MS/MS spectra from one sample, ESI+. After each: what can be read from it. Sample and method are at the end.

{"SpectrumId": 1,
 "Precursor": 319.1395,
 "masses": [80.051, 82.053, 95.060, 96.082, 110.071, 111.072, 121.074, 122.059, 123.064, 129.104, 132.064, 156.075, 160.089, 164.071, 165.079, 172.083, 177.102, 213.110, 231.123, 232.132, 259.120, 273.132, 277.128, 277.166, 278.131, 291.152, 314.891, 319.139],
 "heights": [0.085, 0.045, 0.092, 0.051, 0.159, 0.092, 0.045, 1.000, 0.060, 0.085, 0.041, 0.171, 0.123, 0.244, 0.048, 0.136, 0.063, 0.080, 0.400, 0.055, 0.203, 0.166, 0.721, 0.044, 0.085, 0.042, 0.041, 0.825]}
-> Likely formula C15H18N4O4 ([M+H]+, ion C15H19N4O4+). It comes off at 1.3 min.
Fragment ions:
- 319.139 C15H19N4O4+ precursor
- 277.128 C13H17N4O3+ (loss of C2H2O)
- 232.132 C14H18NO2+ (loss of CHN3O2)
- 231.123 C12H15N4O+ (loss of C3H4O3)
- 177.102 C10H13N2O+
- 164.071 C9H10NO2+
- 160.089 C11H12O+•
- 122.059 C7H8NO+
- 110.071 C5H8N3+
- 96.082 C6H10N+
- 95.060 C5H7N2+
- 80.051 C5H6N+
Chance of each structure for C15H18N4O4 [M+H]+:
- CC(=O)c1cccn1CCC(=O)NC(Cc1cnc[nH]1)C(=O)O (in silico) 0.17
- not listed 0.83

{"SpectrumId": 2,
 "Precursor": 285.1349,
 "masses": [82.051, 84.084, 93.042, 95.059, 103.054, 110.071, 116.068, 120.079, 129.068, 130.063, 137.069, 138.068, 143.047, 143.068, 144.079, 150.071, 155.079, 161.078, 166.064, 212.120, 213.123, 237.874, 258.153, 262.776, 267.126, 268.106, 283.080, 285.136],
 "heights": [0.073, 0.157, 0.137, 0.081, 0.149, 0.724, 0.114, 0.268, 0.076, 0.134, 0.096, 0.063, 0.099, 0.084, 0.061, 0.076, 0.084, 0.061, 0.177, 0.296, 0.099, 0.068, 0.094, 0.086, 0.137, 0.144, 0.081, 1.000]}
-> Best ion formula, uncertain: C15H17N4O2+. It comes off at 0.9 min.

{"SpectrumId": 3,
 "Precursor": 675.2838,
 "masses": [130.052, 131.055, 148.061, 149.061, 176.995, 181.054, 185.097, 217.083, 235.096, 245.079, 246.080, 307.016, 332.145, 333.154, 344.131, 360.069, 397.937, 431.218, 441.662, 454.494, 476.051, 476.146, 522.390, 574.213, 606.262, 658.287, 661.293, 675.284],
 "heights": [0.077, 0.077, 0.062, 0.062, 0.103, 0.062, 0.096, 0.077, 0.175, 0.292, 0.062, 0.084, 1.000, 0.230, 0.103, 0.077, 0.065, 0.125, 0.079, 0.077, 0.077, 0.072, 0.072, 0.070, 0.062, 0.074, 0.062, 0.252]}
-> Likely formula C27H42N6O14 ([M+H]+, ion C27H43N6O14+). This scan alone may not settle the call. It comes off at 1.2 min.
Fragment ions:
- 675.284 C27H43N6O14+ precursor
- 606.262 C24H40N5O13+ (loss of C3H3NO)
- 476.146 C13H26N5O14+
- 476.051 C14H14N5O14+
- 344.131 C10H22N3O10+
- 307.016 C7H7N4O10+
- 245.079 C10H9N6O2+
- 235.096 C13H15O4+
- 185.097 C13H13O+
- 149.061 C9H9O2+
Chance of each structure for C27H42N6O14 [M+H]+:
- CC(C)C(NC(=O)C(CC(=O)O)NC(=O)C(N)CCC(=O)O)C(=O)N1CCCC1C(=O)NC(CO)C(=O)NC(CCC(=O)O)C(=O)O (in silico) 0.09
- CC(C)C(NC(=O)C(CCC(=O)O)NC(=O)C(N)CC(=O)O)C(=O)N1CCCC1C(=O)NC(CO)C(=O)NC(CCC(=O)O)C(=O)O (in silico) 0.03
- not listed 0.88

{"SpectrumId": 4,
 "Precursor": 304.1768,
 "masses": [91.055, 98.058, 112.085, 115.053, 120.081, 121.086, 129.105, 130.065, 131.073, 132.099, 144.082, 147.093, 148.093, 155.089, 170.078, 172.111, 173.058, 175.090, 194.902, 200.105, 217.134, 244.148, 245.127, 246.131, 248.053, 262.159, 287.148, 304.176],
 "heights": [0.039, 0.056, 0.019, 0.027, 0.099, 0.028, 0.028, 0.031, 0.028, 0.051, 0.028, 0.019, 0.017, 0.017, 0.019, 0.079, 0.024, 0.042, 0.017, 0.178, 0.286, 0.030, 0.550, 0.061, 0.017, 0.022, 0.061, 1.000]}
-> Likely N=C(N)NCCCC1NC(=O)C(Cc2ccccc2)NC1=O or a close isomer (C15H21N5O2, [M+H]+). It comes off at 0.8 min.
Fragment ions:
- 304.176 C15H22N5O2+ precursor
- 287.148 C15H19N4O2+ (loss of NH3)
- 245.127 C14H17N2O2+ (loss of CH5N3)
- 217.134 C13H17N2O+ (loss of C2H5N3O)
- 200.105 C11H12N4+•
- 172.111 C12H14N+
- 130.065 C9H8N+
- 91.055 C7H7+
Chance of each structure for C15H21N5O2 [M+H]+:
- N=C(N)NCCCC1NC(=O)C(Cc2ccccc2)NC1=O 0.72
- not listed 0.28

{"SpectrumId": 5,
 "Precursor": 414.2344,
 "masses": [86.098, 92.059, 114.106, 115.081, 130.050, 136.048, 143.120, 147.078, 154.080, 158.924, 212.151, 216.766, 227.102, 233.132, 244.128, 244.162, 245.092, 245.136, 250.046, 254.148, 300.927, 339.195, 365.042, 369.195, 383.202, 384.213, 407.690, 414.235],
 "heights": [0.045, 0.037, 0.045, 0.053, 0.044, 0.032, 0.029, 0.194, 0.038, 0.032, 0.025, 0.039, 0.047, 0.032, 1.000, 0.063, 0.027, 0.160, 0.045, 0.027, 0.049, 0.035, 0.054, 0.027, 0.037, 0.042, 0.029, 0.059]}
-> Best ion formula, uncertain: C18H32N5O6+. It comes off at 1.1 min.
Fragment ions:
- 414.235 C18H32N5O6+ precursor
- 244.128 C10H18N3O4+
- 227.102 C10H15N2O4+
- 130.050 C5H8NO3+

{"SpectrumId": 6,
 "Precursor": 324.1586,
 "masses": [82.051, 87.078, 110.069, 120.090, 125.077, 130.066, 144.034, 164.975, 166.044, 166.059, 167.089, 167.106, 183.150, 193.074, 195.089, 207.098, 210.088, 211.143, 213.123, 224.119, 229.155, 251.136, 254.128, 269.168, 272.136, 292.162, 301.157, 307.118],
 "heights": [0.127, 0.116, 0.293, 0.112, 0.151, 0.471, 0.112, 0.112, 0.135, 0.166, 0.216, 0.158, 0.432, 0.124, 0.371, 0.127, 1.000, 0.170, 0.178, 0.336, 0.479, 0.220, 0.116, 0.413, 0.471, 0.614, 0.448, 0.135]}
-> Best ion formula, uncertain: C20H22NO3+. This scan alone may not settle the call. Some main peaks are unassigned, so the spectrum may be mixed. It comes off at 0.9 min.

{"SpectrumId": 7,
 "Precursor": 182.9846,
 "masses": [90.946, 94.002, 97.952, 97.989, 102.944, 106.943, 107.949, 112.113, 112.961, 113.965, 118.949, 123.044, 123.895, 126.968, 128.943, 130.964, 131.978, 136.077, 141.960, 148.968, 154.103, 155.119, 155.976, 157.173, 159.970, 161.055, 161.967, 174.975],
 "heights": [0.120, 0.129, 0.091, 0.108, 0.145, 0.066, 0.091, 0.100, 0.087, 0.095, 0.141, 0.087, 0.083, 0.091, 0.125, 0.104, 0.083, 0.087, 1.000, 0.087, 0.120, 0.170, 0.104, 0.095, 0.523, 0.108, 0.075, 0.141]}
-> Reads as inorganic or metal-containing ion. This scan alone may not settle the call. It comes off at 1.1 min.

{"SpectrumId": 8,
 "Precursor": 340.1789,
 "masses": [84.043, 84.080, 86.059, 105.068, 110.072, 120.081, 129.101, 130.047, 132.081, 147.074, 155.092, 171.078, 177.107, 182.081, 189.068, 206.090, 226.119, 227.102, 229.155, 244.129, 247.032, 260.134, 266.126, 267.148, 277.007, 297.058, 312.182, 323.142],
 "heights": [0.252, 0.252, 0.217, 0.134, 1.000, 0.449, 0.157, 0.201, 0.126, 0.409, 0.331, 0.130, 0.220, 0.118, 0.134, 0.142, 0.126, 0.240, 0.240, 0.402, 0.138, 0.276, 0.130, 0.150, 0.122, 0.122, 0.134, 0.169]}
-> Likely Alogliptin, Cn1c(=O)cc(N2CCCC(N)C2)n(Cc2ccccc2C#N)c1=O or a close isomer (C18H21N5O2, [M+H]+). This scan alone may not settle the call. It comes off at 0.9 min.
Fragment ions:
- 312.182 C17H22N5O+ (loss of CO)
- 267.148 C17H19N2O+ (loss of CH3N3O)
- 229.155 C14H19N3+•
- 182.081 C7H10N4O2+•
- 171.078 C10H9N3+•
- 155.092 C6H11N4O+
- 132.081 C9H10N+
- 84.080 C5H10N+
- 84.043 C4H6NO+
Chance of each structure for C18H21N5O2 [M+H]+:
- Alogliptin, Cn1c(=O)cc(N2CCCC(N)C2)n(Cc2ccccc2C#N)c1=O 0.42
- not listed 0.58

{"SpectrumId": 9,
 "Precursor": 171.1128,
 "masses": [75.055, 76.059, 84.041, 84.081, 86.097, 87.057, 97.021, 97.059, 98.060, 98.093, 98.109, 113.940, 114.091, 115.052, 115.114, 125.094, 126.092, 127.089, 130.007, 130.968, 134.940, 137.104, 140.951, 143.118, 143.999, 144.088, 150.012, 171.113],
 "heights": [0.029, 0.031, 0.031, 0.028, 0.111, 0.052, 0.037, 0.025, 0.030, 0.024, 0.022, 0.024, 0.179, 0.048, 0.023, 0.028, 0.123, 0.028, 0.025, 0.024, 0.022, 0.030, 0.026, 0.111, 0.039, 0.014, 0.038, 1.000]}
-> Likely formula C8H14N2O2 ([M+H]+, ion C8H15N2O2+). Class: Carboxylic acids and derivatives. It comes off at 1.1 min.
Fragment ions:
- 171.113 C8H15N2O2+ precursor
- 143.118 C7H15N2O+ (loss of CO)
- 126.092 C7H12NO+ (loss of CH3NO)
- 114.091 C6H12NO+ (loss of C2H3NO)
- 98.060 C5H8NO+ (loss of C3H7NO)
- 86.097 C5H12N+ (loss of C3H3NO2)
- 84.081 C5H10N+ (loss of C3H5NO2)
- 75.055 C2H7N2O+ (loss of C6H8O)
Chance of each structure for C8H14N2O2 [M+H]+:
- 2-methyl-5-propan-2-yl-2,5-dihydropyrazine-3,6-diol, CC1N=C(O)C(C(C)C)N=C1O 0.10
- Levetiracetam, CCC(C(N)=O)N1CCCC1=O 0.04
- not listed 0.86

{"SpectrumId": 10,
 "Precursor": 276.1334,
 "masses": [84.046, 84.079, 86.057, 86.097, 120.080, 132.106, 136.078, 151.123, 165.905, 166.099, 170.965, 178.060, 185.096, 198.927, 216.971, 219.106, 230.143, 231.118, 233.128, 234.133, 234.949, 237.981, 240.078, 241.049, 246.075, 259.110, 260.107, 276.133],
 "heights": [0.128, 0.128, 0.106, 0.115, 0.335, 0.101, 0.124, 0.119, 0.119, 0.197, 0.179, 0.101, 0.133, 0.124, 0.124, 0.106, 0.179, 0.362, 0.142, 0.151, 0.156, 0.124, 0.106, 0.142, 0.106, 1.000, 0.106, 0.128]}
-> Composition C14H18N3O3+; not identified further. This scan alone may not settle the call. It comes off at 1.2 min.

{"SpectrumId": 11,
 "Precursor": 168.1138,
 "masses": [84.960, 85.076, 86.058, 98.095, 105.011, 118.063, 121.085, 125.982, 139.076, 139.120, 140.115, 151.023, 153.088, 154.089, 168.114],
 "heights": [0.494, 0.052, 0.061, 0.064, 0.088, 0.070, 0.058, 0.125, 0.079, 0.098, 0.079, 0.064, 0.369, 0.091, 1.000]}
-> Composition C8H14N3O+; not identified further. This scan alone may not settle the call. It comes off at 1.3 min.

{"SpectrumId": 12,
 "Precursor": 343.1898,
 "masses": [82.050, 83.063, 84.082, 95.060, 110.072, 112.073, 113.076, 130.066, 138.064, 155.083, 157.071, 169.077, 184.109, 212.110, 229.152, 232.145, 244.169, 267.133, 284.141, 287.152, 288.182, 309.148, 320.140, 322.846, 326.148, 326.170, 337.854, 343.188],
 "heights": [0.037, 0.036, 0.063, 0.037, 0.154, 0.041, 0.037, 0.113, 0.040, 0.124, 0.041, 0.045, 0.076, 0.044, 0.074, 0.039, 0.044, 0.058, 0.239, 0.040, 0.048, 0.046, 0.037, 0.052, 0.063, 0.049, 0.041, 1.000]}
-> Likely formula C17H22N6O2 ([M+H]+, ion C17H23N6O2+). This scan alone may not settle the call. It comes off at 1.0 min.
Fragment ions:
- 343.188 C17H23N6O2+ precursor
- 309.148 C16H17N6O+ (loss of CH6O)
- 288.182 C15H22N5O+ (loss of C2HNO)
- 287.152 C15H19N4O2+ (loss of C2H4N2)
- 284.141 C16H18N3O2+ (loss of CH5N3)
- 267.133 C14H15N6+ (loss of C3H8O2)
- 232.145 C13H18N3O+
- 169.077 C11H9N2+
- 157.071 C5H9N4O2+
- 130.066 C9H8N+
- 95.060 C5H7N2+
Chance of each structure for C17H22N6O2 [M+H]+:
- NC(N)=NCCCC1NC(=O)C(Cc2c[nH]c3ccccc23)NC1=O 0.44
- not listed 0.56

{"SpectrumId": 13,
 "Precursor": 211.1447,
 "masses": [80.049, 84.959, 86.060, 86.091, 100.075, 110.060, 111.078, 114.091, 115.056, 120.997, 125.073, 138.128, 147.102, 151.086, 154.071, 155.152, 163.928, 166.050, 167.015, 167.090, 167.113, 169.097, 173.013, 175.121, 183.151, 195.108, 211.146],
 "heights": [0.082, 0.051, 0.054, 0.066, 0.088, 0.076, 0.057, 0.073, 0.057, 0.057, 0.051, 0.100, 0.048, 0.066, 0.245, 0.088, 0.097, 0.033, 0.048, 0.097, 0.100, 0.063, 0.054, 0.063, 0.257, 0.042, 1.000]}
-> Losses from the precursor: CO to 183.151, C3H6 to 169.097. Low-mass fragments fit 138.128 C9H16N+, 86.060 C4H8NO+, 80.049 C5H6N+. Formula: undetermined. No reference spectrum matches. It comes off at 0.7 min.

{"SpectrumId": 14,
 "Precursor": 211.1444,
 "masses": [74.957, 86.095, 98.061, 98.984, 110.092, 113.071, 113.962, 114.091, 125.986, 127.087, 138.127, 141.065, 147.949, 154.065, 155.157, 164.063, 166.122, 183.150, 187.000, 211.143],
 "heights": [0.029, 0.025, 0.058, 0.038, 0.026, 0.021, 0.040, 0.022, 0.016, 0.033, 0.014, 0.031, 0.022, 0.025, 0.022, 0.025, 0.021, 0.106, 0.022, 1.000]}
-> Likely formula C11H18N2O2 ([M+H]+, ion C11H19N2O2+). It comes off at 1.2 min.

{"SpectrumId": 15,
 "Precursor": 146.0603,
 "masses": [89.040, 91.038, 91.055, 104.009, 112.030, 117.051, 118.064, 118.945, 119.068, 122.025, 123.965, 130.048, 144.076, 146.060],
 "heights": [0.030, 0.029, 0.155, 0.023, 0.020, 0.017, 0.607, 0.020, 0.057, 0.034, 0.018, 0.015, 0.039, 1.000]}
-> Composition C9H8NO+; not identified further. This scan alone may not settle the call. It comes off at 0.9 min.
Fragment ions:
- 146.060 C9H8NO+ precursor
- 118.064 C8H8N+ (loss of CO)
- 91.055 C7H7+ (loss of C2HNO)

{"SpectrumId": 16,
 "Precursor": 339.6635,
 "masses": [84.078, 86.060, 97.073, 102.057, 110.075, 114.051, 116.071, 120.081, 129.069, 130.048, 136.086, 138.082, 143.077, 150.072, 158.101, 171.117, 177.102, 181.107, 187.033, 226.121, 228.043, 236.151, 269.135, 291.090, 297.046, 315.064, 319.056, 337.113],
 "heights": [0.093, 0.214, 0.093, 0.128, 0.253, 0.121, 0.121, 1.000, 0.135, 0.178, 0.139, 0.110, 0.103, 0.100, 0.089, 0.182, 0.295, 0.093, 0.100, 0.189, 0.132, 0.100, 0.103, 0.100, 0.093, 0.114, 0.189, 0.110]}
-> Low-mass fragments fit 129.069 C10H9+, 116.071 C5H10NO2+, 86.060 C4H8NO+. Formula: undetermined. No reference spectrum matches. It comes off at 1.0 min.

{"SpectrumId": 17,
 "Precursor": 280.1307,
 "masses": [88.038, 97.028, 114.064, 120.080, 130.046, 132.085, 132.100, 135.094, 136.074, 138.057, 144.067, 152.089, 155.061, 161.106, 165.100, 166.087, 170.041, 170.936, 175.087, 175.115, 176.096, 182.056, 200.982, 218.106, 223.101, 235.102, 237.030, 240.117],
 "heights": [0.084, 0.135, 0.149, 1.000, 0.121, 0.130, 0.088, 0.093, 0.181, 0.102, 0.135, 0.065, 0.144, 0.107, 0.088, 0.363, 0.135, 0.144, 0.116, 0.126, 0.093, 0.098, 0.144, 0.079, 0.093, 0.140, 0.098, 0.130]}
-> Likely formula C13H17N3O4 ([M+H]+, ion C13H18N3O4+). This scan alone may not settle the call. It comes off at 0.9 min.
Fragment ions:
- 182.056 C7H8N3O3+ (loss of C6H10O)
- 175.087 C10H11N2O+
- 166.087 C9H12NO2+
- 161.106 C10H13N2+
- 155.061 C10H7N2+
- 144.067 C9H8N2+•
- 97.028 C5H5O2+
- 88.038 C3H6NO2+
Chance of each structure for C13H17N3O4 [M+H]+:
- Gly-Gly-Phe, NCC(=O)NCC(=O)NC(Cc1ccccc1)C(=O)O 0.10
- asparaginyl-phenylalanine, NC(=O)CC(N)C(=O)NC(Cc1ccccc1)C(=O)O 0.05
- not listed 0.85

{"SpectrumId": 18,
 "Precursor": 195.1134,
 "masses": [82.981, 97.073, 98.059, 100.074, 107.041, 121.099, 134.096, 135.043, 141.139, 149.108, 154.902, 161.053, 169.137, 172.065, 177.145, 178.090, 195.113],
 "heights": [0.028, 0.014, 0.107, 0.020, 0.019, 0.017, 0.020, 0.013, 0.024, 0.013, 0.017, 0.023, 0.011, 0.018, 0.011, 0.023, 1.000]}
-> Best ion formula, uncertain: C10H15N2O2+. It comes off at 0.9 min.

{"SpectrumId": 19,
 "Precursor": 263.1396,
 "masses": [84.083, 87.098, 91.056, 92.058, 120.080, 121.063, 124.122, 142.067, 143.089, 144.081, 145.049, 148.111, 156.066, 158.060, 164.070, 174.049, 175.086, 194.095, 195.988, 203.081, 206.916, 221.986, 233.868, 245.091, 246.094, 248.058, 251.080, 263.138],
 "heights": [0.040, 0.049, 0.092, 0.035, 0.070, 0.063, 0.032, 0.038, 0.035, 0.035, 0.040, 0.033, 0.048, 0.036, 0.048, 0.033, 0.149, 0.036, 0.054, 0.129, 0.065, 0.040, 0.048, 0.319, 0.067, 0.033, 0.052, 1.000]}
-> Best ion formula, uncertain: C14H19N2O3+. This scan alone may not settle the call. It comes off at 1.1 min.

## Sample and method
Organism listed for the study: Homo sapiens
Mass spectrometer: maXis
Preparation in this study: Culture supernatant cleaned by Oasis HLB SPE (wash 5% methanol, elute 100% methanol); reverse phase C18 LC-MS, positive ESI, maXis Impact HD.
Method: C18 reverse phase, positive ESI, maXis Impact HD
Extract: SPE, 100% methanol elution
Material: culture supernatant
Setting: anaerobic
Strain: Lactobacillus gasseri EX336960VC15
Medium: reinforced clostridial medium
Data set: HMP cultures full set
Accession: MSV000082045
